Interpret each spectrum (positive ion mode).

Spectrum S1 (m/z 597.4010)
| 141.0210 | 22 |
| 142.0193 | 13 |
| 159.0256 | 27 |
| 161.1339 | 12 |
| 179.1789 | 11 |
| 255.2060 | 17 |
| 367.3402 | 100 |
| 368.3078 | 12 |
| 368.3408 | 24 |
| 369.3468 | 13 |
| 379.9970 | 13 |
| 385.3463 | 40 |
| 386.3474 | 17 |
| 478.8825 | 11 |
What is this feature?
Tentative composition C33H57O9+. A better scan would help confirm this. Retention time: 317 s.

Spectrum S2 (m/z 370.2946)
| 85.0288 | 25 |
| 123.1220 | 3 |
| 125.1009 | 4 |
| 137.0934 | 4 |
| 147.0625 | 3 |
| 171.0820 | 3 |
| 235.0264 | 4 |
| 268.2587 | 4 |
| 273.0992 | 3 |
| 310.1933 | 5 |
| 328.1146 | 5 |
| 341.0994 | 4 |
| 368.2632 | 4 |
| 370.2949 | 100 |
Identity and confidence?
Tentative composition C21H40NO4+. Retention time: 319 s.

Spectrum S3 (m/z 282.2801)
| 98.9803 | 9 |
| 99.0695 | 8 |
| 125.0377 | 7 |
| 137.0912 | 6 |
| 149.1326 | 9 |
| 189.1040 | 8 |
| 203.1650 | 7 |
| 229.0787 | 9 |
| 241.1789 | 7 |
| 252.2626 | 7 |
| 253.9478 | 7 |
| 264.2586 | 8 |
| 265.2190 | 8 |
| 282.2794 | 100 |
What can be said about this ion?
The ion is C18H36NO+. A better scan would help confirm this. Retention time: 327 s.

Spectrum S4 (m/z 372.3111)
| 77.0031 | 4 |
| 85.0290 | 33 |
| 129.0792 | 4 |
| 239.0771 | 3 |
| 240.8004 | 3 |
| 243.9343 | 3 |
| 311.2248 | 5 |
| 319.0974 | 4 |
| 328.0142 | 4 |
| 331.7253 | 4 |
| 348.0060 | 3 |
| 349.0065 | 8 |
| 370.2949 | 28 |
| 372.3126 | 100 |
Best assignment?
Ranked ion formulas (unconfirmed): C21H42NO4+ (score 0.20, explains 28%). Fragments with one fitting formula: 85.0290 C4H5O2+. Retention time: 331 s.

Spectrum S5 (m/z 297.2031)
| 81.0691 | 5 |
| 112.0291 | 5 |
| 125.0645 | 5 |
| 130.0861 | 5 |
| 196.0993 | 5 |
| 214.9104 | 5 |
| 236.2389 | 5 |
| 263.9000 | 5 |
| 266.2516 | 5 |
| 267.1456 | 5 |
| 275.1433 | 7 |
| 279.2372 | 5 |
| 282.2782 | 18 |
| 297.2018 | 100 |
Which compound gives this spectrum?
The ion is C15H30NaO4+. This ion alone may not settle the call. Retention time: 334 s.

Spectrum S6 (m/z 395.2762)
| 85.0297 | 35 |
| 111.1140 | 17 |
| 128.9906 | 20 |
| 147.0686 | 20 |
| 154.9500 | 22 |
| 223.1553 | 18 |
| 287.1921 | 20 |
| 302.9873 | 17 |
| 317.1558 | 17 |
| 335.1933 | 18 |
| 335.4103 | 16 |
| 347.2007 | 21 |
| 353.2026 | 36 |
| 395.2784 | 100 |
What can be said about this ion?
The ion is C21H40NaO5+. This ion alone may not settle the call. Much of the strong signal is not assigned to this ion. Retention time: 336 s.

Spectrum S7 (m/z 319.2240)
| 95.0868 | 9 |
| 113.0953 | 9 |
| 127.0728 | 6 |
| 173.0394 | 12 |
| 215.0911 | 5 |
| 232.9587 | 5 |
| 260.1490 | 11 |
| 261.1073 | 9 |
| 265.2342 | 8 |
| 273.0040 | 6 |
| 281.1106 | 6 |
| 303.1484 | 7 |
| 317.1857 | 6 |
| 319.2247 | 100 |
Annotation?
Tentative composition C18H32NaO3+. A better scan would help confirm this. Retention time: 336 s.

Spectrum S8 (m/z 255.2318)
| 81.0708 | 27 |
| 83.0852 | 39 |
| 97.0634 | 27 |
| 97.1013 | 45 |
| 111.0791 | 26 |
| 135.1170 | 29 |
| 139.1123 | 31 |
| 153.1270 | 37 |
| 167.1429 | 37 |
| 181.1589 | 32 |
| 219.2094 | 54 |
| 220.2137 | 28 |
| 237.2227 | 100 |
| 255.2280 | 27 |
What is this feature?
The ion is C16H31O2+. Likely class: Fatty Acyls. Retention time: 340 s.
Assigned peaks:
83.0852 C6H11+ (C10H20O2 lost)
97.1013 C7H13+ (C9H18O2 lost)
135.1170 C10H15+ (C6H16O2 lost)
139.1123 C9H15O+ (C7H16O lost)
153.1270 C10H17O+ (C6H14O lost)
167.1429 C11H19O+ (C5H12O lost)
181.1589 C12H21O+ (C4H10O lost)
219.2094 C16H27+ (2 H2O lost)

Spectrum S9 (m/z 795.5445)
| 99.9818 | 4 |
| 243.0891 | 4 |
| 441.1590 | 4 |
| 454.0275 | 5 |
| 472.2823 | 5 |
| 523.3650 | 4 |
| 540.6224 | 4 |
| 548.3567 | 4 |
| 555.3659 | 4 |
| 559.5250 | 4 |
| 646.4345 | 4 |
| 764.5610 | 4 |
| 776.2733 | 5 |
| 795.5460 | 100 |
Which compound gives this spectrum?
Tentative composition C39H80NaO14+. This ion alone may not settle the call. Retention time: 342 s.

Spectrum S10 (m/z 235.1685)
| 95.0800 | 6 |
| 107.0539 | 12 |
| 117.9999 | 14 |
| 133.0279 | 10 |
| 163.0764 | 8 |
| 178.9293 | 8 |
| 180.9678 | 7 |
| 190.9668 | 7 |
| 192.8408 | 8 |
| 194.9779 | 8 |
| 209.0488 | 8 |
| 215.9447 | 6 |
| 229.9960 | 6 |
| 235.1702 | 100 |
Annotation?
Tentative composition C15H23O2+. A better scan would help confirm this. Retention time: 343 s.

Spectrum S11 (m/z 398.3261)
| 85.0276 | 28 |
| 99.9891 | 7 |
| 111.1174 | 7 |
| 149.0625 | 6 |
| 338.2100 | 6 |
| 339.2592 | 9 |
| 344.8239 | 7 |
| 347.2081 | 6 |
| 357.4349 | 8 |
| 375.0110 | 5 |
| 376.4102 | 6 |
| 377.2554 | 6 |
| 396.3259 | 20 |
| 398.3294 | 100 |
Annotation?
Fragments with one fitting formula: 111.1174 C8H15+, 85.0276 C4H5O2+. Retention time: 345 s.

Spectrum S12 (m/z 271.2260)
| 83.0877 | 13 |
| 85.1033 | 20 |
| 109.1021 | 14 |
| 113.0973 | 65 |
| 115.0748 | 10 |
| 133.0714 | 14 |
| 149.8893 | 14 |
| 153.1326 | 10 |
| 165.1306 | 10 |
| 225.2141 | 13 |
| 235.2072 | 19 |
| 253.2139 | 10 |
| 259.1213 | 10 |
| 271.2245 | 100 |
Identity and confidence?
No confident match or formula. Retention time: 350 s.

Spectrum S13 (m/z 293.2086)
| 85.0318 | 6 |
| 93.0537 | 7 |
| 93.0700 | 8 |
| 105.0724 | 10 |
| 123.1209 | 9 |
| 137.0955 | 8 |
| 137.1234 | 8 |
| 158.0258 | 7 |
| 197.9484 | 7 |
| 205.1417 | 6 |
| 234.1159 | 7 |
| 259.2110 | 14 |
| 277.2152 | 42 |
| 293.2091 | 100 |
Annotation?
The ion is C16H30NaO3+. This ion alone may not settle the call. Retention time: 350 s.

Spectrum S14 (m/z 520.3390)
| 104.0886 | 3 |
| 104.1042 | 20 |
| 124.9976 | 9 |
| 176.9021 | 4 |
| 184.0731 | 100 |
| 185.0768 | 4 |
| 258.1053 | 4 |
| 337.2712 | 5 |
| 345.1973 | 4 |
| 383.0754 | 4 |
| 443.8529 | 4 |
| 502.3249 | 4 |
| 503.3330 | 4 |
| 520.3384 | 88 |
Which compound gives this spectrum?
Tentatively the lipid LPC 18:2 (C26H50NO7P, [M+H]+). A better scan would help confirm this. Retention time: 351 s.
Assigned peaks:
184.0731 C5H15NO4P+
520.3384 C26H51NO7P+ (precursor)

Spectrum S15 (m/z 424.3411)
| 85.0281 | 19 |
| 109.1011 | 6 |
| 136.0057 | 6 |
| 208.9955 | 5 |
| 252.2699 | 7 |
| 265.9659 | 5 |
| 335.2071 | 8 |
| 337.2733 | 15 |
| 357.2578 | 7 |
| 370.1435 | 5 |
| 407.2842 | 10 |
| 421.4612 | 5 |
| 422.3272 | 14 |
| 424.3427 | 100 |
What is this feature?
Tentative composition C25H46NO4+. Retention time: 352 s.

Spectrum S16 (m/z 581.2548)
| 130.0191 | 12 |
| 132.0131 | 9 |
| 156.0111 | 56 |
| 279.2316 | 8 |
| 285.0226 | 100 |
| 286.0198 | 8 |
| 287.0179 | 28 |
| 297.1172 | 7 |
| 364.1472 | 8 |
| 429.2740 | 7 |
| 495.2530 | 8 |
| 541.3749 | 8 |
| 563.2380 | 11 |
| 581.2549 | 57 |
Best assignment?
Ranked ion formulas (unconfirmed): C27H42N4O6PS+ (score 0.12, explains 73%). Retention time: 353 s.

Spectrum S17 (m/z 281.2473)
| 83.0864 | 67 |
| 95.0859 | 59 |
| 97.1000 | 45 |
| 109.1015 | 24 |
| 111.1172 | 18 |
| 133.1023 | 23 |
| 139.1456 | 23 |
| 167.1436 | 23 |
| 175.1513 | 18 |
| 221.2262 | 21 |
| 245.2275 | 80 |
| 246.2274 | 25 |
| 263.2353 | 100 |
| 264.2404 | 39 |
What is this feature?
The ion is C18H33O2+. A better scan would help confirm this. Retention time: 355 s.

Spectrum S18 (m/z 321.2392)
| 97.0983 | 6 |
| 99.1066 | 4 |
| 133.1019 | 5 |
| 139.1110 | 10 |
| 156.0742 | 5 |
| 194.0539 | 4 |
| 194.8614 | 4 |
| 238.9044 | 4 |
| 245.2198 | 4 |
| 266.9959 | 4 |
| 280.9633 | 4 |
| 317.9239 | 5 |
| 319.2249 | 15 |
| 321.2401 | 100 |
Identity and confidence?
Tentative composition C18H34NaO3+. A better scan would help confirm this. Retention time: 355 s.

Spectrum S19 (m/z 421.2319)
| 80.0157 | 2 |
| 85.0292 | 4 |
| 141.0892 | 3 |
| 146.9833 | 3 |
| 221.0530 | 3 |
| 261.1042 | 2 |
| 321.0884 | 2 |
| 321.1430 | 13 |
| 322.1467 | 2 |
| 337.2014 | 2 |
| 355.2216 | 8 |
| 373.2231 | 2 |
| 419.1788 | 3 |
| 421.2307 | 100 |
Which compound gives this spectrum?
[M+Na]+ of C18H39O7P; best candidate, uncertain: Tri(butoxyethyl)phosphate, CCCCOCCOP(=O)(OCCOCCCC)OCCOCCCC. Retention time: 357 s.

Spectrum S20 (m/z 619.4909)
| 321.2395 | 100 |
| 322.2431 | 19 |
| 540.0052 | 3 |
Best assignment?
Tentative composition C36H68NaO6+. Retention time: 359 s.
Assigned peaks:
321.2395 C18H34NaO3+

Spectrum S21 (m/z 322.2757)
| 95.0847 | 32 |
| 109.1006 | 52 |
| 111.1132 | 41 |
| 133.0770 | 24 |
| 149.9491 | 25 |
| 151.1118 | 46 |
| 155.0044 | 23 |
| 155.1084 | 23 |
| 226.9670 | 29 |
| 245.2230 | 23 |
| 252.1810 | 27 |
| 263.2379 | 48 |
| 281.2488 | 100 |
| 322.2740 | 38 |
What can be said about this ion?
Fragments with one fitting formula: 151.1118 C10H15O+, 109.1006 C8H13+, 95.0847 C7H11+. Retention time: 360 s.

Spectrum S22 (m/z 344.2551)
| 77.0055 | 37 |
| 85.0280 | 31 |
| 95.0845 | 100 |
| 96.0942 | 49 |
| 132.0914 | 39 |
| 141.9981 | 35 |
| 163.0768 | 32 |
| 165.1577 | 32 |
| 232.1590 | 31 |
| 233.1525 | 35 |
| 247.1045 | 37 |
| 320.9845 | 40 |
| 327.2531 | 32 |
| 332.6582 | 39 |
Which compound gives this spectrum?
The ion is C20H35NNaO2+. This ion alone may not settle the call. Retention time: 360 s.

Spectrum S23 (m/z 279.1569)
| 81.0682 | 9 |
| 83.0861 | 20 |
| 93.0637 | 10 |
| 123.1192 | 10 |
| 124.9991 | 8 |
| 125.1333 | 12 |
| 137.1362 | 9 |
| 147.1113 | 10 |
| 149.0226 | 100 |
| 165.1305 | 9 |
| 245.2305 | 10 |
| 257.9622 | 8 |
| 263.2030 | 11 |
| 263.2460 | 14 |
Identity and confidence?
Tentative composition C14H24NaO4+. A better scan would help confirm this. Retention time: 364 s.

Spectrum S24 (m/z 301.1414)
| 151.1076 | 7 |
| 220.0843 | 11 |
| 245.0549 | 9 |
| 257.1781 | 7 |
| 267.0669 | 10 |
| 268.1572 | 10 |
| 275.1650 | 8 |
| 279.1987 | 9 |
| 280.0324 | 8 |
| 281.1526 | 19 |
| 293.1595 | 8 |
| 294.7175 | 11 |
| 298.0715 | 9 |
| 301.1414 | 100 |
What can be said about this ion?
Tentative composition C16H22NaO4+. A better scan would help confirm this. Retention time: 366 s.

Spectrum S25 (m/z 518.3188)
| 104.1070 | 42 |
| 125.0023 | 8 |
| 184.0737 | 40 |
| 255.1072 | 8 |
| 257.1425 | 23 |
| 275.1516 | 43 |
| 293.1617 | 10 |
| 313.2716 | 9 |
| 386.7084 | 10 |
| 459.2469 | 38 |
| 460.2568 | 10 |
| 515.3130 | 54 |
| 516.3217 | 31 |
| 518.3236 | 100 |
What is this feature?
The ion is C24H50NNaO7P+. A better scan would help confirm this. Retention time: 367 s.

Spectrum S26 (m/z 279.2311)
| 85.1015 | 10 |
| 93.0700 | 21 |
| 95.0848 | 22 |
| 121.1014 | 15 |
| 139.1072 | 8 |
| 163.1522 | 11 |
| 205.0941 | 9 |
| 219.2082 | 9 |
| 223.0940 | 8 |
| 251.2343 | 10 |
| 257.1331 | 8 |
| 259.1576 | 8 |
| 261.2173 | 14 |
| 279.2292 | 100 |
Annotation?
Ranked ion formulas (unconfirmed): C18H31O2+ (score 0.70, explains 30%). If C18H31O2+: fragments: 121.1014 C9H13+, 95.0848 C7H11+, 93.0700 C7H9+, 85.1015 C6H13+. Retention time: 370 s.

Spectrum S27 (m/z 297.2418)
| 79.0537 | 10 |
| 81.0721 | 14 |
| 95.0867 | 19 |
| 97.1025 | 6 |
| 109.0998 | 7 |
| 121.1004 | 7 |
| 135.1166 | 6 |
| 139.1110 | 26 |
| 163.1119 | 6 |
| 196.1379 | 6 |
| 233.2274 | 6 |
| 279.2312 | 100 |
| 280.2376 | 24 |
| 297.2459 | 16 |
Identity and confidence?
The ion is C18H33O3+. A better scan would help confirm this. Retention time: 370 s.
Assigned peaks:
79.0537 C6H7+
121.1004 C9H13+ (C9H20O3 lost)
135.1166 C10H15+ (C8H18O3 lost)
139.1110 C9H15O+ (C9H18O2 lost)
163.1119 C11H15O+ (C7H18O2 lost)
279.2312 C18H31O2+ (H2O lost)

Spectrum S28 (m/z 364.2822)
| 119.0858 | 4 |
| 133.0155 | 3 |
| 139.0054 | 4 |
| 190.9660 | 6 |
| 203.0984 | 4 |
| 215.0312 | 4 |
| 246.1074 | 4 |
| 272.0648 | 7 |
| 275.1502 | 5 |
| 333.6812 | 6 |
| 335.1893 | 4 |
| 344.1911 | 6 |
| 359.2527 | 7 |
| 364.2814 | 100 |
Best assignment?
Tentative composition C20H39NNaO3+. This ion alone may not settle the call. Retention time: 374 s.

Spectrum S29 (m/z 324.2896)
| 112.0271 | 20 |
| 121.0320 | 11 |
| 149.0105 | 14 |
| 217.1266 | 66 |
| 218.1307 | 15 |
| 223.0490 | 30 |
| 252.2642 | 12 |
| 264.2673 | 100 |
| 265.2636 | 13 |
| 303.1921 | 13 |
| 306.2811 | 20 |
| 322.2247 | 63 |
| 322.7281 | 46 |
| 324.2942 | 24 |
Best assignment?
The ion is C20H38NO2+. Much of the strong signal is not assigned to this ion. Retention time: 375 s.

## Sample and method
Species: Homo sapiens
Acquired on: impact
Time: day 0
Material: feces
Clinical group: healthy
Extract: ethanol-water (9:1)
Method: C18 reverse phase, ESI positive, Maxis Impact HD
Project: Malawi Legume Study
Keywords: Stool, metabolomics
